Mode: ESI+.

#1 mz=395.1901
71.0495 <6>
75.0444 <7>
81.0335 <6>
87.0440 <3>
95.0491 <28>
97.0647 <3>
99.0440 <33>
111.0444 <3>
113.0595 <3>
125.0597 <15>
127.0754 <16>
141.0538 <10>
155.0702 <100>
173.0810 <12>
Fragment formulas: 155.0702 C8H11O3+, 127.0754 C7H11O2+, 99.0440 C5H7O2+, 95.0491 C6H7O+. Likely formula C17H30O10 ([M+H]+, ion C17H31O10+). (p = 0.80). Retention 339 s.
Structure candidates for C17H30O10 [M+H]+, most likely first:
COCC1OC(OC2C3COC(O3)C(OC)C2OC)C(OC)C(OC)C1O (in silico): 0.10
COCC1OC(OC2C3COC(O3)C(O)C2OC)C(OC)C(OC)C1OC (in silico): 0.03
COCC1OC(OC2C=C(OC)C(O)OC2CO)C(OC)C(OC)C1OC: 0.03
COCC1OC(OC2C3COC(O3)C(OC)C2OC)C(O)C(OC)C1OC (in silico): 0.03
something else: 0.81

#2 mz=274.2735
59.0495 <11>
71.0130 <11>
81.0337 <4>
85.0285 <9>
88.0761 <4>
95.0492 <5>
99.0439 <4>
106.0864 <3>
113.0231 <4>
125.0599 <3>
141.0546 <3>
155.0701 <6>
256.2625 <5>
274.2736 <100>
Main product ions: 256.2625 C16H34NO+, 59.0495 C3H7O+. Composition C16H36NO2+; not identified further. Retention 339 s.

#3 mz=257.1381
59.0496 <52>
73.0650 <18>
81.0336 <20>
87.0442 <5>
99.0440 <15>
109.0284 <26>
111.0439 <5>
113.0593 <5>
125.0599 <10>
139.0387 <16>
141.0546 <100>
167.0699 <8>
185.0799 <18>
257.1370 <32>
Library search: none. Tentative formulas, best first: C13H21O5+ 0.80. Top candidate: [M+H]+ of C13H20O5. Under C13H21O5+: peaks explained: 185.0799 C9H13O4+, 141.0546 C7H9O3+, 109.0284 C6H5O2+, 81.0336 C5H5O+, 73.0650 C4H9O+, 59.0496 C3H7O+. Retention 340 s.

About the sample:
Organism: Homo sapiens
MS platform: Q Exactive
Extract: 80% methanol
Material: saliva
Time: 19:00 h
Dataset: SEED - Saliva Dataset
Repository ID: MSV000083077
